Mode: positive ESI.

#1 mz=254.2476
# DOMINANT, >50%
254.2475 [precursor]
# INTERMEDIATE, 15-50%
57.0701 [C4H9+], 69.0699 [C5H9+], 81.0698 [C6H9+], 83.0854 [C6H11+], 95.0854 [C7H11+], 97.1011 [C7H13+], 114.0912 [C6H12NO+], 121.1011, 135.1166 [C10H15+], 149.1323, 219.2105 [C16H27+], 236.0995, 237.2209 [C16H29O+]
# MINOR, <15%
71.0855 [C5H11+], 100.0756 [C5H10NO+], 109.1011 [C8H13+], 111.1167 [C8H15+]
Interpretation: Ion C16H32NO+, likely [M+H]+ of C16H31NO; structure open. (p = 0.75). Retention 7.2 min.

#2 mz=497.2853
# DOMINANT, >50%
497.2852 [precursor]
# INTERMEDIATE, 15-50%
119.0854 [C9H11+], 229.1948 [C17H25+], 371.2186 [C21H32NaO4+]
# MINOR, <15%
69.0699 [C5H9+], 107.0490 [C7H7O+], 109.1011 [C8H13+], 120.0887, 123.1168 [C9H15+], 133.1010 [C10H13+], 147.1167 [C11H15+], 227.1793 [C17H23+], 230.1982, 309.2209 [C22H29O+], 327.2313 [C22H31O2+], 328.2346, 353.2076 [C21H30NaO3+], 372.2218
Interpretation: Ion formula probably C28H42NaO6+. This ion alone may not settle the call. (p = 0.58). Retention 7.2 min.

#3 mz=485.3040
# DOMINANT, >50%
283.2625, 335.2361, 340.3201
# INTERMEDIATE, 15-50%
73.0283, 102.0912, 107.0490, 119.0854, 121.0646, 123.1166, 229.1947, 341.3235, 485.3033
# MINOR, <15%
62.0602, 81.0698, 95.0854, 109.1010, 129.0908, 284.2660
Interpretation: Tentative formulas, best first: C25H45N2O5S+ 0.71. If C25H45N2O5S+: fragments: 340.3201 C21H42NO2+, 283.2625 C18H35O2+, 229.1947 C17H25+, 129.0908 C7H13O2+, 123.1166 C9H15+, 121.0646 C8H9O+, 119.0854 C9H11+, 109.1010 C8H13+, 107.0490 C7H7O+, 102.0912 C5H12NO+, 95.0854 C7H11+, 81.0698 C6H9+, 73.0283 C3H5O2+, 62.0602 C2H8NO+. Retention 7.2 min.

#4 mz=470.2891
# DOMINANT, >50%
132.0442 [C8H6NO+], 150.0548 [C8H8NO2+], 321.2418 [C20H33O3+]
# INTERMEDIATE, 15-50%
107.0490 [C7H7O+], 179.1428 [C12H19O+], 333.2421 [C21H33O3+], 362.2596 [C26H34O+•], 363.2648
# MINOR, <15%
69.0699 [C5H9+], 109.0646 [C7H9O+], 135.0803 [C9H11O+], 177.1272 [C12H17O+], 235.1324 [C14H19O3+], 263.1639 [C16H23O3+], 265.1795 [C16H25O3+], 292.1812, 322.2452, 347.2360 [C25H31O+]
Interpretation: Ion formula probably C28H40NO5+. This scan alone may not settle the call. (p = 0.75). Retention 7.2 min.

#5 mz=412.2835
# DOMINANT, >50%
182.1173 [C10H16NO2+], 214.1070, 412.2838 [precursor]
# INTERMEDIATE, 15-50%
170.1172 [C9H16NO2+], 213.1634 [C16H21+], 271.2052 [C19H27O+], 394.2732 [C26H36NO2+]
# MINOR, <15%
69.0699 [C5H9+], 95.0854 [C7H11+], 109.1010 [C8H13+], 143.0853 [C11H11+], 161.1322 [C12H17+], 196.0963 [C10H14NO3+], 196.1331 [C11H18NO2+], 217.1946 [C16H25+], 225.1634 [C17H21+], 231.1740 [C16H23O+], 384.2892 [C25H38NO2+]
Interpretation: The ion is C26H38NO3+. Class: Prenol lipids. (p = 0.99). Retention 7.2 min.

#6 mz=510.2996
# DOMINANT, >50%
107.0490 [C7H7O+], 119.0854 [C9H11+], 510.3000 [precursor]
# INTERMEDIATE, 15-50%
119.0490 [C8H7O+], 147.1166 [C11H15+], 152.0704 [C8H10NO2+], 160.0754 [C10H10NO+], 237.0907 [C16H13O2+], 254.1172 [C16H16NO2+], 255.1740 [C18H23O+], 377.3193, 482.3054 [C33H40NO2+]
# MINOR, <15%
109.1011 [C8H13+], 133.1010 [C10H13+], 173.1322 [C13H17+], 227.1792 [C17H23+], 229.1947 [C17H25+], 468.3167
Interpretation: Ion formula probably C34H40NO3+. This ion alone may not settle the call. (p = 0.79). Retention 7.2 min.

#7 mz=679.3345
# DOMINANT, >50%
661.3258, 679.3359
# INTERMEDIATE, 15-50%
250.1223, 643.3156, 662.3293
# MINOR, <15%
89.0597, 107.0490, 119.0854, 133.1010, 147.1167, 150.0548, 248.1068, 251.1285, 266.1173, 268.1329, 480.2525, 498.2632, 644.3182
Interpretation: Fragments with one fitting formula: 147.1167 C11H15+, 133.1010 C10H13+, 119.0854 C9H11+, 107.0490 C7H7O+, 89.0597 C4H9O2+. Tentative formulas, best first: C39H46F3N2O5+ 0.47; C39H48N2NaO7+ 0.41; C41H47N2O7+ 0.11. Retention 7.3 min.

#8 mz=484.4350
# DOMINANT, >50%
340.3202 [C21H42NO2+], 484.4352 [precursor]
# INTERMEDIATE, 15-50%
73.0283 [C3H5O2+], 102.0912 [C5H12NO+], 283.2626 [C18H35O2+]
# MINOR, <15%
59.0493 [C3H7O+], 62.0602 [C2H8NO+], 81.0698 [C6H9+], 84.0806 [C5H10N+], 85.0647 [C5H9O+], 103.0752 [C5H11O2+], 107.0490 [C7H7O+], 123.1166 [C9H15+], 129.0908 [C7H13O2+], 284.2662, 300.2891 [C18H38NO2+], 335.2361, 341.3237
Interpretation: Ion formula probably C29H58NO4+. (p = 0.78). Retention 7.3 min.

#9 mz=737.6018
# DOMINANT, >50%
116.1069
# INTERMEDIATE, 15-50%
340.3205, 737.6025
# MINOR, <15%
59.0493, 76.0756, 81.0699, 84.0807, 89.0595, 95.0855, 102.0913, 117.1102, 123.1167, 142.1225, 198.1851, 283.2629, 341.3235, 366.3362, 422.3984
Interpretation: Tentative formulas, best first: C43H81N2O7+ 0.51. If C43H81N2O7+: assigned ions: 340.3205 C21H42NO2+, 283.2629 C18H35O2+, 142.1225 C8H16NO+, 123.1167 C9H15+, 116.1069 C6H14NO+, 102.0913 C5H12NO+, 84.0807 C5H10N+, 81.0699 C6H9+. Retention 7.3 min.

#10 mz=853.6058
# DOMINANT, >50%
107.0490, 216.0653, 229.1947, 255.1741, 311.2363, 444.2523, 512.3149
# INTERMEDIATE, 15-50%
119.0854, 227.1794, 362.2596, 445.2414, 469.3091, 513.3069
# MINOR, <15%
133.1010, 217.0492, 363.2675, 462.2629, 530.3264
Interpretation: Fragments with one fitting formula: 133.1010 C10H13+, 119.0854 C9H11+, 107.0490 C7H7O+. Retention 7.3 min.

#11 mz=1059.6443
# DOMINANT, >50%
107.0490 [C7H7O+], 229.1947 [C17H25+], 311.2362 [C22H31O+], 444.2525 [C29H34NO3+], 512.3149 [C34H42NO3+]
# INTERMEDIATE, 15-50%
119.0853 [C9H11+], 216.0652 [C12H10NO3+], 255.1739 [C18H23O+], 362.2594 [C26H34O+•], 445.2381 [C29H33O4+], 469.3091 [C33H41O2+], 513.3024 [C37H39NO+•], 530.3257
# MINOR, <15%
173.1322 [C13H17+], 227.1790 [C17H23+], 338.2108 [C22H28NO2+], 363.2669 [C26H35O+], 462.2630 [C29H36NO4+]
Interpretation: Ion formula probably C68H87N2O8+. This ion alone may not settle the call. (p = 0.87). Retention 7.3 min.

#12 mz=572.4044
# DOMINANT, >50%
184.0731 [C5H15NO4P+]
# INTERMEDIATE, 15-50%
86.0963 [C5H12N+], 572.4081 [precursor]
# MINOR, <15%
60.0810 [C3H10N+], 81.0698, 95.0855, 104.1068 [C5H14NO+], 107.0490 [C7H7O+], 107.0854, 109.1010, 119.0854 [C9H11+], 124.9996 [C2H6O4P+], 147.1167, 173.1322, 185.0767, 229.1948, 255.1741, 554.3271
Interpretation: Tentatively the lipid LPC 23:2 or its isomer PC O-23:2 (C31H60NO7P, [M+H-H2O]+). (p = 0.58). Retention 7.3 min.

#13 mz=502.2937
# DOMINANT, >50%
107.0490 [C7H7O+], 119.0854 [C9H11+]
# INTERMEDIATE, 15-50%
171.1165 [C13H15+], 227.1790 [C17H23+], 229.1946 [C17H25+], 246.1121 [C14H16NO3+], 255.1740 [C18H23O+], 457.2712, 474.2993 [C31H40NO3+], 484.2797, 502.2982 [precursor]
# MINOR, <15%
69.0699 [C5H9+], 89.0596, 109.1011 [C8H13+], 133.1010 [C10H13+], 147.1167 [C11H15+], 149.0594 [C9H9O2+], 241.1947 [C18H25+]
Interpretation: Ion C32H40NO4+, likely [M+H]+ of C32H39NO4; structure open. This scan alone may not settle the call. (p = 0.77). Retention 7.3 min.
Possible structures (probability): 0.06 CC1=CC2(C)C(C)OC3=C4C(=O)NC(=O)C4Cc4ccc(cc4)OC4C(C32)C1C1(C)CC(C)CC(C)C41 as [M+H]+; 0.05 C=CC1(C)C=C(C)C2C3C(Oc4ccc(cc4)CC4C(=O)NC(=O)C4C(=O)C31)C1C(C)CC(C)CC21C as [M+H]+; 0.05 Pyrrospirone I, CC1=CC2(C)C=CC34CC(O)(Cc5ccc(cc5)OC5C(C2C3=O)C1C1(C)CC(C)CC(C)C51)NC4=O as [M+H]+; 0.03 C=CC1(C)C=C(C)C2C3C(Oc4ccc(cc4)CC4(O)C=C(C(=O)N4)C(=O)C31)C1C(C)CC(C)CC21C as [M+H]+ (in silico); 0.03 Pyrrospirone E, CC1=CC2(C)C(O)CC34CC(O)(Cc5ccc(cc5)OC5C(C2C3=O)C1C1(C)CC(C)CC(C)C51)NC4=O as [M+H-H2O]+; 0.78 something else

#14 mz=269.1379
# DOMINANT, >50%
233.0805, 269.1378 [precursor]
# INTERMEDIATE, 15-50%
113.0595 [C6H9O2+], 165.0908 [C10H13O2+], 205.0858 [C12H13O3+], 207.1013 [C12H15O3+], 209.1169 [C12H17O3+], 221.0805 [C12H13O4+], 224.1041 [C12H16O4+•], 225.1117 [C12H17O4+], 228.2319, 251.1272 [C14H19O4+]
# MINOR, <15%
139.0752 [C8H11O2+], 141.0545 [C7H9O3+], 147.0802 [C10H11O+], 177.0906 [C11H13O2+], 181.0858 [C10H13O3+], 251.0909
Interpretation: Ion C14H21O5+, likely [M+H]+ of C14H20O5; structure open. (p = 0.90). Retention 7.3 min.
Possible structures for C14H20O5 [M+H]+ (probability): 0.10 COc1cc(C(C)=CC(C)(O)C(C)O)oc(=O)c1C; 0.05 Chenopodolan A, COC1=C(C)OC2OC(C)=CC(C(C)(O)C(C)O)=C12; 0.85 something else

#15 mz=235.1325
# DOMINANT, >50%
235.1323 [precursor]
# INTERMEDIATE, 15-50%
157.1008 [C12H13+], 159.1165 [C12H15+], 175.1113 [C12H15O+], 193.0492
# MINOR, <15%
119.0853 [C9H11+], 131.0853 [C10H11+], 139.0387 [C7H7O3+], 147.1165 [C11H15+], 161.0957 [C11H13O+], 179.1062 [C11H15O2+], 185.0957 [C13H13O+], 189.1270 [C13H17O+], 191.1426 [C13H19O+], 193.1219 [C12H17O2+], 195.1012 [C11H15O3+], 203.1062 [C13H15O2+], 217.0855
Interpretation: Ion C14H19O3+, likely [M+H]+ of C14H18O3; structure open. (p = 0.89). Retention 7.3 min.
Possible structures for C14H18O3 [M+H]+ (probability): 0.28 Phomenin B, CC=C(C)C=C(C)c1cc(OC)c(C)c(=O)o1; 0.14 CC=C(C)C=C(C)c1oc(=O)cc(OC)c1C; 0.04 CCC=C(C)C=Cc1cc(OC)c(C)c(=O)o1; 0.54 something else

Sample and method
Source: Alternaria
Instrument: Q Exactive
Study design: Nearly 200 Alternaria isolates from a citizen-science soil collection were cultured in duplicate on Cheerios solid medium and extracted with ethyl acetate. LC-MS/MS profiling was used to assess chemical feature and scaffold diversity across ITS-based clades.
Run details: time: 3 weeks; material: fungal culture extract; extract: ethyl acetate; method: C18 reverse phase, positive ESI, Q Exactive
Data set: Chemical and Genetic Fungal Diversity
Keywords: LCMS, ALTERNARIA
Accession: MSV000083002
